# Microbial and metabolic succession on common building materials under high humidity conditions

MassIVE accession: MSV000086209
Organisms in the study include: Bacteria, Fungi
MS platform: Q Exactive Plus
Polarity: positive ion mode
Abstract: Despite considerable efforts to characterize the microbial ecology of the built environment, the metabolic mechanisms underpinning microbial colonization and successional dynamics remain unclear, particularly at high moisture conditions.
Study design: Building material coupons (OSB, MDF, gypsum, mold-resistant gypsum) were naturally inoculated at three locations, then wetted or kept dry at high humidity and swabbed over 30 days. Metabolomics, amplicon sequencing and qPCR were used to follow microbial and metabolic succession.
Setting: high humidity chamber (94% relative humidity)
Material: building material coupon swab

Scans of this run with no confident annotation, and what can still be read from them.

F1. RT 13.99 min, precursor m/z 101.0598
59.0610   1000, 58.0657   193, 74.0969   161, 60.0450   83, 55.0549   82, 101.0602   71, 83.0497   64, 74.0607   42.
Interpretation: Ion formula C5H9O2+; adduct and structure open. Much of the strong signal is not assigned to this ion.

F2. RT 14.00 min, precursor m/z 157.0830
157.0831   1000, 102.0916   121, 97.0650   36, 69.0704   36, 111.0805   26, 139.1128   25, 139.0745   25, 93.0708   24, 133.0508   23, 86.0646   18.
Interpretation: Ion formula C6H14NaO3+; adduct and structure open. Another ion of the same compound would help confirm this.

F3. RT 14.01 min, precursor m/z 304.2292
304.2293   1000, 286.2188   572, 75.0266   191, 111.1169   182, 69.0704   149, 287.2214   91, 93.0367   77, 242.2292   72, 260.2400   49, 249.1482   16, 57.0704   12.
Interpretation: Candidate ion formulas, none certain: C16H34NO2S+ (73% of fragment height). Top candidate: [M+H]+ of C16H33NO2S. Assuming C16H34NO2S+: fragments: 286.2188 C16H32NOS+, 260.2400 C15H34NS+, 111.1169 C8H15+, 93.0367 C3H9OS+, 75.0266 C3H7S+, 69.0704 C5H9+. Precursor loses H2O to 286.2188.

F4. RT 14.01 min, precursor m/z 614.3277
337.2723   1000 (C21H37O3+), 95.0857   173 (C7H11+), 81.0704   124 (C6H9+), 338.2760   112, 69.0704   51 (C5H9+), 67.0548   51 (C5H7+), 109.1013   50 (C8H13+), 147.1166   34, 121.1012   32, 79.0547   26, 83.0862   26, 273.2006   25, 107.0862   24, 116.9157   21, 151.1118   21.
Interpretation: Likely the lipid LPI 18:2 (C27H49O12P, [M+NH4]+).

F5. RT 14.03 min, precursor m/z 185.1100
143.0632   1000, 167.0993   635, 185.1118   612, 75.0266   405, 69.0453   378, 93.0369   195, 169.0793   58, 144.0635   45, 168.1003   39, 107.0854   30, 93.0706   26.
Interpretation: Precursor loses H2O to 167.0993, C3H6 to 143.0632. Small ions: 69.0453 C3H5N2+.

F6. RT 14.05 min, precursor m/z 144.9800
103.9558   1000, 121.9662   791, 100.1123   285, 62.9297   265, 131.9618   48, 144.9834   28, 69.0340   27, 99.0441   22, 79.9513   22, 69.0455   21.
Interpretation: Likely inorganic or metal-containing ion.

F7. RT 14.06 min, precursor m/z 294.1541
157.0492   1000 (C7H9O4+), 115.0394   139 (C5H7O3+), 129.0184   116 (C5H5O4+), 90.9771   71, 133.0492   53 (C5H9O4+), 156.9476   33, 192.0298   32, 214.1537   31, 113.9331   28, 55.0749   24.
Interpretation: Likely Triethyl citrate, CCOC(=O)CC(O)(CC(=O)OCC)C(=O)OCC (C12H20O7, [M+NH4]+).
Possible structures for C12H20O7 [M+NH4]+ (probability): 0.86 Triethyl citrate, CCOC(=O)CC(O)(CC(=O)OCC)C(=O)OCC; 0.14 something else

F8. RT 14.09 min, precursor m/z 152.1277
73.0654   1000 (C4H9O+), 89.0601   439 (C4H9O2+), 135.1013   371 (C6H15O3+), 59.0497   186 (C3H7O+), 69.0340   183 (C4H5O+), 117.0914   172 (C6H13O2+), 93.0706   42, 99.0443   27.
Interpretation: Likely 2-(2-Ethoxyethoxy)ethanol, CCOCCOCCO (C6H14O3, [M+NH4]+).
Possible structures for C6H14O3 [M+NH4]+ (probability): 0.81 2-(2-Ethoxyethoxy)ethanol, CCOCCOCCO; 0.19 something else

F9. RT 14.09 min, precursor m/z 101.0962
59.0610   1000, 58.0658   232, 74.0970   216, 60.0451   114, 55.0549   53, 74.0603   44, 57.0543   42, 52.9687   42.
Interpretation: Best ion formula, uncertain: C6H13O+. This scan alone may not settle the call. Much of the strong signal is not assigned to this ion.

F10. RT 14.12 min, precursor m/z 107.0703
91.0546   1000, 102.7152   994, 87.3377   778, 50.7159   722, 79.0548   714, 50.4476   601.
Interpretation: Ion formula C4H11O3+; adduct and structure open. This scan alone may not settle the call. Much of the strong signal is not assigned to this ion.

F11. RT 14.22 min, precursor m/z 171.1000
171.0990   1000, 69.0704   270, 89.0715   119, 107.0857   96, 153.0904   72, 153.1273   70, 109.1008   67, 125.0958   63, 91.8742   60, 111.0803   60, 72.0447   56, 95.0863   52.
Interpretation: Precursor loses H2O to 153.0904, CH2O2 to 125.0958, C2H4O2 to 111.0803. Small ions: 111.0803 C7H11O+, 109.1008 C8H13+, 107.0857 C8H11+.

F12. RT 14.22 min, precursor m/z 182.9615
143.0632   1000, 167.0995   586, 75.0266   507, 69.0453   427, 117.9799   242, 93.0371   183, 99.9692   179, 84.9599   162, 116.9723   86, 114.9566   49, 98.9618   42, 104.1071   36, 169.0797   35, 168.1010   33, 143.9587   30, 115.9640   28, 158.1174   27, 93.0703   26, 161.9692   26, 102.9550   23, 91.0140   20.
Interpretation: Likely inorganic or metal-containing ion. This scan alone may not settle the call.

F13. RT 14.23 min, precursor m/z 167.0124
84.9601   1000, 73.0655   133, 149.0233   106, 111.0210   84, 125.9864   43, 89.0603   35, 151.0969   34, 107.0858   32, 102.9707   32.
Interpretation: Likely inorganic or metal-containing ion.

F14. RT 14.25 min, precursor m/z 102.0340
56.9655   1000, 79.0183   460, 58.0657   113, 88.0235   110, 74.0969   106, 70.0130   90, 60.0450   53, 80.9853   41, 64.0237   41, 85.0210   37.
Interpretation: No confident match or formula.

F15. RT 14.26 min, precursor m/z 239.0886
105.0335   1000 (C7H5O+), 163.0751   998 (C10H11O2+), 59.0498   433 (C3H7O+), 239.0890   377 (C10H16NaO5+ (precursor)), 103.0755   225 (C5H11O2+), 89.0604   129 (C4H9O2+), 90.9769   95, 157.9744   82, 177.0542   68, 91.0542   65 (C7H7+), 135.8524   61.
Interpretation: Likely formula C10H16O5 ([M+Na]+, ion C10H16NaO5+). Another ion of the same compound would help confirm this.

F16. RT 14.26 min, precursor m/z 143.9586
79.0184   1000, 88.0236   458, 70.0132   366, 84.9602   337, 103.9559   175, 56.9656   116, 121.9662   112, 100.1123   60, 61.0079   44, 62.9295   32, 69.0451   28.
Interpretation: Likely inorganic or metal-containing ion. This scan alone may not settle the call.
